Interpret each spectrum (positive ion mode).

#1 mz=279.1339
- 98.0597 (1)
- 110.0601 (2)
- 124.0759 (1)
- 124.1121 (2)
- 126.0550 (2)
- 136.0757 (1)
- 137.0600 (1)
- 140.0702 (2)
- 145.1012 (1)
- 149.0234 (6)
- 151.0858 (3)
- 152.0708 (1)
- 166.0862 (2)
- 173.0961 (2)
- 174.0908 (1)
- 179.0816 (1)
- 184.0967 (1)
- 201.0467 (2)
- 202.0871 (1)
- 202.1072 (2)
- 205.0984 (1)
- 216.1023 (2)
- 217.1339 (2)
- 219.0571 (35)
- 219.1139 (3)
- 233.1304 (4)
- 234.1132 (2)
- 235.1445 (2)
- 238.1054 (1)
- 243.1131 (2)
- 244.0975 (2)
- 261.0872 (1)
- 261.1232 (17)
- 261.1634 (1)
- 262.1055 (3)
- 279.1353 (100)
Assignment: Ion formula C14H19N2O4+; adduct and structure open. A better scan would help confirm this. RT = 117 s

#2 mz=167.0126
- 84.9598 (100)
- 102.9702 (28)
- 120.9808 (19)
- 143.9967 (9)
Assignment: Reads as inorganic or metal-containing ion. RT = 121 s

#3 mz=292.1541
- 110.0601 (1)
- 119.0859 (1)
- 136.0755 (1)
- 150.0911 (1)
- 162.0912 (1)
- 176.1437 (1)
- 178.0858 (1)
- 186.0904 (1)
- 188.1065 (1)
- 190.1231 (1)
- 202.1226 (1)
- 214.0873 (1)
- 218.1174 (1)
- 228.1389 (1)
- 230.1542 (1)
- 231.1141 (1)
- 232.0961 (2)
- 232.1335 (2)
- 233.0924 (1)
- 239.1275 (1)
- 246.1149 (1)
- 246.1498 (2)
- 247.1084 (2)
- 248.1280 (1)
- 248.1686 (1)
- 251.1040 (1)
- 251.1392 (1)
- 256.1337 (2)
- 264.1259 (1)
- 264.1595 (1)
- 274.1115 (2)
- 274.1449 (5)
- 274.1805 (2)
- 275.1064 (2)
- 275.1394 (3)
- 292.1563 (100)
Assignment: Mass differences fit H2O to 274.1449, 2 H2O to 256.1337, CH2O2 to 246.1498, C2H4O2 to 232.1335. Low-mass fragments fit 150.0911 C9H12NO+, 136.0755 C8H10NO+, 119.0859 C9H11+, 110.0601 C6H8NO+. Often a marker: 136.0755 (tyrosine immonium); isomers are possible. RT = 123 s

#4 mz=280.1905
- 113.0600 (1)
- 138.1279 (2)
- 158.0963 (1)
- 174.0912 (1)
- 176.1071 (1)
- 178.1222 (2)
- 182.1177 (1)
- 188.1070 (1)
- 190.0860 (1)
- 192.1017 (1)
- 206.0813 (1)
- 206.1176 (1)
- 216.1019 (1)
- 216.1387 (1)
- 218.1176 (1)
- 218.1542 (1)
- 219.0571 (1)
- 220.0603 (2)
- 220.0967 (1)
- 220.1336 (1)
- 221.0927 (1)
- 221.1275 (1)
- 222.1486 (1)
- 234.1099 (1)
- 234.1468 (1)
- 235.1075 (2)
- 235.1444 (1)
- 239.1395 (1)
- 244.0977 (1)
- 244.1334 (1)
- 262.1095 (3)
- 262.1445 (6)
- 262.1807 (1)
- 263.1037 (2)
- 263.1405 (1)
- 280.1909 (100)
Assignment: Likely formula C16H25NO3 ([M+H]+, ion C16H26NO3+). RT = 127 s

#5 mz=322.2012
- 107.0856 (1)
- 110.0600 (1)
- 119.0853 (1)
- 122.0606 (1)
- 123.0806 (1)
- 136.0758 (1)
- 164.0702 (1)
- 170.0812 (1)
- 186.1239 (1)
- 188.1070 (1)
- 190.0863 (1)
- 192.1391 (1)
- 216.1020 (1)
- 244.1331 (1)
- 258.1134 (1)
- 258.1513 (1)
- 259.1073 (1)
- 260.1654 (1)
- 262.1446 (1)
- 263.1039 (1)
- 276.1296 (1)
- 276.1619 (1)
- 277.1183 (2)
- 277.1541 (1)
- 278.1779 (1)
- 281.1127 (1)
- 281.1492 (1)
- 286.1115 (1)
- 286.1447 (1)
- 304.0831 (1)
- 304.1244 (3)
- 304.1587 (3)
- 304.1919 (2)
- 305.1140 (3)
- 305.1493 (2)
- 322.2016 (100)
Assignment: Tentative composition C18H28NO4+. RT = 128 s

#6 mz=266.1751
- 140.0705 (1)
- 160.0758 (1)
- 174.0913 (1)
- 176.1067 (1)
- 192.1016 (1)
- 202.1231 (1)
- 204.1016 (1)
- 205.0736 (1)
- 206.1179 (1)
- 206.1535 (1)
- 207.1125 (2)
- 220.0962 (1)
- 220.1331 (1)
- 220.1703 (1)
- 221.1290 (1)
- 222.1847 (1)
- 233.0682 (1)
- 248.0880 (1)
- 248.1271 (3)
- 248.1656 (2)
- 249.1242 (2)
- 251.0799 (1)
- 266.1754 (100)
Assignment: Ion formula C15H24NO3+; adduct and structure open. RT = 141 s

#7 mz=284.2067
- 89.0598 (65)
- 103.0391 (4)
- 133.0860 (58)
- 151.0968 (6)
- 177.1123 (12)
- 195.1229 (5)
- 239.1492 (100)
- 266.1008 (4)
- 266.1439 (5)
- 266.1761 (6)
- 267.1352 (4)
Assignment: [M+NH4]+ of C12H26O6; best candidate, uncertain: 3,6,9,12,15-Pentaoxaheptadecan-1-ol, CCOCCOCCOCCOCCOCCO. RT = 149 s.
Candidates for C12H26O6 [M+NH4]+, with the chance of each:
- 53% 3,6,9,12,15-Pentaoxaheptadecan-1-ol, CCOCCOCCOCCOCCOCCO
- 47% none of these
Assigned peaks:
- 89.0598 C4H9O2+
- 133.0860 C6H13O3+
- 151.0968 C6H15O4+
- 195.1229 C8H19O5+ (C4H11NO lost)
- 239.1492 C10H23O6+ (C2H7N lost)

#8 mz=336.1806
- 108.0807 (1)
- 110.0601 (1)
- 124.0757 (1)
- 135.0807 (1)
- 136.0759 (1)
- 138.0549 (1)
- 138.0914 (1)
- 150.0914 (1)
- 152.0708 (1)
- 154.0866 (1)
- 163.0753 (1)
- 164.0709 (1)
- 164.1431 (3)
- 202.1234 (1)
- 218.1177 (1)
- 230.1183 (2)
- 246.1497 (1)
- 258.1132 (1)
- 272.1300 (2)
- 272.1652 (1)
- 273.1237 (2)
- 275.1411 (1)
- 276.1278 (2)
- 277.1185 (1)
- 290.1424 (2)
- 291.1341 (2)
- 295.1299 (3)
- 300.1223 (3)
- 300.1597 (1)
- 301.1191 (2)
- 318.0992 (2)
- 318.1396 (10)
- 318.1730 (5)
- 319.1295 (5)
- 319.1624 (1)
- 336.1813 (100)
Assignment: Tentative composition C18H26NO5+. A better scan would help confirm this. RT = 152 s

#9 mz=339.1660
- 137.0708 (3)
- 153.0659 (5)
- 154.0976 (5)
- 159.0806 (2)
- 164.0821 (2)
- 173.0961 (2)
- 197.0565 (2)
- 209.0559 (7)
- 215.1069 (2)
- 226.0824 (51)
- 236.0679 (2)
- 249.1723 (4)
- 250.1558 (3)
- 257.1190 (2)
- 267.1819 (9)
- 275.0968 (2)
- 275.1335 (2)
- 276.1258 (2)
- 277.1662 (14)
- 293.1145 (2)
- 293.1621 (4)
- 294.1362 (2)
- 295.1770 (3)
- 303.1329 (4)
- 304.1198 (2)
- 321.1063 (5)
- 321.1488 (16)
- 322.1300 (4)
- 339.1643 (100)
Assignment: Tentative composition C15H23N4O5+. RT = 152 s.
Assigned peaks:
- 137.0708 C7H9N2O+
- 153.0659 C7H9N2O2+
- 154.0976 C7H12N3O+
- 209.0559 C9H9N2O4+
- 226.0824 C9H12N3O4+
- 250.1558 C13H20N3O2+ (C2H3NO3 lost)
- 267.1819 C13H23N4O2+ (C2O3 lost)
- 277.1662 C14H21N4O2+ (CH2O3 lost)
- 295.1770 C14H23N4O3+ (CO2 lost)
- 339.1643 C15H23N4O5+ (precursor)

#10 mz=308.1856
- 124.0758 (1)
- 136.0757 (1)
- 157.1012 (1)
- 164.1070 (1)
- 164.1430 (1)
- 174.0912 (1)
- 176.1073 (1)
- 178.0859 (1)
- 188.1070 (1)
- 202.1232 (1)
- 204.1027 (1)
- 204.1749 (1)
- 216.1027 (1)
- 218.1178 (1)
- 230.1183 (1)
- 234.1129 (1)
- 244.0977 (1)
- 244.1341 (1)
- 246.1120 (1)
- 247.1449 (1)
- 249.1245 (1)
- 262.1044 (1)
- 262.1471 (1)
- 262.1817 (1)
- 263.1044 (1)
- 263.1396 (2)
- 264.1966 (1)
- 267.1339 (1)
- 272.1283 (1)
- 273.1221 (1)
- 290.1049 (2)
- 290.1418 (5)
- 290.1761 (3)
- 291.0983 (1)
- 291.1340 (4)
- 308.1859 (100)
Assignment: Tentative composition C17H26NO4+. RT = 154 s

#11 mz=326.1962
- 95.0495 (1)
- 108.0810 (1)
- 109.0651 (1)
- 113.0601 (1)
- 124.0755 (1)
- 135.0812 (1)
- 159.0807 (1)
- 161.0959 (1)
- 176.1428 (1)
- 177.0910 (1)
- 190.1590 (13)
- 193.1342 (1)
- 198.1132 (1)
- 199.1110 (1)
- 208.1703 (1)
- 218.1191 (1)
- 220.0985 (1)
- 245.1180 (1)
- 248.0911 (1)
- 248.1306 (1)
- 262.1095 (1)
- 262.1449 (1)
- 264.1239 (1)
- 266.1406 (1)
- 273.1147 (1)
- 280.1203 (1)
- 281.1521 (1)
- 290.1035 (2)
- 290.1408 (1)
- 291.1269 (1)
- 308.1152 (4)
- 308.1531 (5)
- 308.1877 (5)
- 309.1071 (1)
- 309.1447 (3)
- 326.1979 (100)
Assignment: Likely calcium adduct ion: CaC11H32N3O5+. RT = 155 s

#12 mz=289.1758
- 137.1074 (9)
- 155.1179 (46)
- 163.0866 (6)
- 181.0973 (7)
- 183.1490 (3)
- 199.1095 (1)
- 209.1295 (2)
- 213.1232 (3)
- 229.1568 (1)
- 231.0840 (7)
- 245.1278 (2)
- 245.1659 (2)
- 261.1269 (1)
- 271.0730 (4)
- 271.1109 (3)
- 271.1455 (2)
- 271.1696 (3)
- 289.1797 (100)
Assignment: Low-mass fragments fit 155.1179 C8H15N2O+, 137.1074 C8H13N2+. RT = 156 s

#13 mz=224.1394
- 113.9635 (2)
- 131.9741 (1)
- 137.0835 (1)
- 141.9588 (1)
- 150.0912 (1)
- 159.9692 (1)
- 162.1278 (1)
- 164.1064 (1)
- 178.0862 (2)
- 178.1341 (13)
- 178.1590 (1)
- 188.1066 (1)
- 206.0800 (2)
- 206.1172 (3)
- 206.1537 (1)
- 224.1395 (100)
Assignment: Tentative composition C11H18N3O2+. Another ion of the same compound would help confirm this. RT = 157 s.
Assigned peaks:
- 150.0912 C9H12NO+ (C2H6N2O lost)
- 164.1064 C10H14NO+ (CH4N2O lost)
- 178.0862 C10H12NO2+ (CH6N2 lost)
- 178.1341 C10H16N3+ (CH2O2 lost)
- 224.1395 C11H18N3O2+ (precursor)

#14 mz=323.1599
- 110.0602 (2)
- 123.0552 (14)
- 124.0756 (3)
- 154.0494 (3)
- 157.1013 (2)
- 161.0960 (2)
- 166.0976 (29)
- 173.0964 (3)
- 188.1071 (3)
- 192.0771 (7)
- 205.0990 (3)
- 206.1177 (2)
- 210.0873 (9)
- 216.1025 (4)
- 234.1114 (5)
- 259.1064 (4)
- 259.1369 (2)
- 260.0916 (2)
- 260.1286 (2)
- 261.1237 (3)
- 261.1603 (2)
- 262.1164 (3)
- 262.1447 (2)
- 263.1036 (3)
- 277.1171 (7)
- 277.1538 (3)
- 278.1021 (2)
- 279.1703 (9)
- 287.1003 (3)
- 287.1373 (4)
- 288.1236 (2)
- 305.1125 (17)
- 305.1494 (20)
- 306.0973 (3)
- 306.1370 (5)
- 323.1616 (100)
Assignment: Tentative composition C16H23N2O5+. A better scan would help confirm this. RT = 161 s

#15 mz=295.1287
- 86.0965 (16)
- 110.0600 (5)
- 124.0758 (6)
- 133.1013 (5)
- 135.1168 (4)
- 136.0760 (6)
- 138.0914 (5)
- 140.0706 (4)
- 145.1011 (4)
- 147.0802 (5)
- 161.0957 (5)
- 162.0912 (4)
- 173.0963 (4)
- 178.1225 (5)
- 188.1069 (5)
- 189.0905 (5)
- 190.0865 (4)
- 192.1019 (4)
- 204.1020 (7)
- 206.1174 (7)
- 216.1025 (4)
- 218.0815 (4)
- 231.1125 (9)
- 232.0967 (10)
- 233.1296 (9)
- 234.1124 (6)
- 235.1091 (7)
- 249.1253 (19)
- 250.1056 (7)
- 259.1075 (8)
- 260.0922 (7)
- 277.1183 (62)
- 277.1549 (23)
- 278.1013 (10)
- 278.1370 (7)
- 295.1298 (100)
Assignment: Likely formula C14H18N2O5 ([M+H]+, ion C14H19N2O5+). RT = 162 s.
Assigned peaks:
- 86.0965 C5H12N+
- 110.0600 C6H8NO+
- 124.0758 C7H10NO+
- 133.1013 C10H13+
- 135.1168 C10H15+
- 136.0760 C8H10NO+
- 138.0914 C8H12NO+
- 140.0706 C7H10NO2+
- 145.1011 C11H13+
- 147.0802 C10H11O+
- 161.0957 C11H13O+
- 162.0912 C10H12NO+
- 173.0963 C12H13O+
- 178.1225 C11H16NO+
- 188.1069 C12H14NO+
- 189.0905 C12H13O2+
- 190.0865 C11H12NO2+
- 192.1019 C11H14NO2+
- 204.1020 C12H14NO2+ (C2H5NO3 lost)
- 206.1174 C12H16NO2+ (C2H3NO3 lost)
- 216.1025 C13H14NO2+ (CH5NO3 lost)
- 218.0815 C12H12NO3+ (C2H7NO2 lost)
- 231.1125 C13H15N2O2+ (CH2O2 + H2O lost)
- 232.0967 C13H14NO3+ (CH5NO2 lost)
- 234.1124 C13H16NO3+ (CH3NO2 lost)
- 259.1075 C14H15N2O3+ (2 H2O lost)
- 260.0922 C14H14NO4+ (H2O + NH3 lost)
- 277.1183 C14H17N2O4+ (H2O lost)
- 295.1298 C14H19N2O5+ (precursor)

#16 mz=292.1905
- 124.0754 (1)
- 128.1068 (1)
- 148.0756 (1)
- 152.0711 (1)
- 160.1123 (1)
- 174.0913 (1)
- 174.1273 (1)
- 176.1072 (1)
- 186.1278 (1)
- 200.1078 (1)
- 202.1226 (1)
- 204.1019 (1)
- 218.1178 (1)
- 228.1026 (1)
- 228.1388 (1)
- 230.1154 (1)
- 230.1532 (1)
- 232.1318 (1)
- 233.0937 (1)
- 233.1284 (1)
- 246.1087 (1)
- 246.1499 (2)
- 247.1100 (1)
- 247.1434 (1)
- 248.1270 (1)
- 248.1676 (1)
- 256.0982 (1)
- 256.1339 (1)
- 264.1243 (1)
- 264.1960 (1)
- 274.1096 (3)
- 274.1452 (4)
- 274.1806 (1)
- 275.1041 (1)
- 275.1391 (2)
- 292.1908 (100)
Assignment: Tentative composition C17H26NO3+. A better scan would help confirm this. RT = 162 s

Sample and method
Source given for the study: environmental samples
MS platform: Q Exactive
Extract: solid phase extraction (PPL), methanol
Material: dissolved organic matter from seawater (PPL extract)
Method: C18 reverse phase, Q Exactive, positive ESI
Data set: Lab ETNP 2017 and 2018
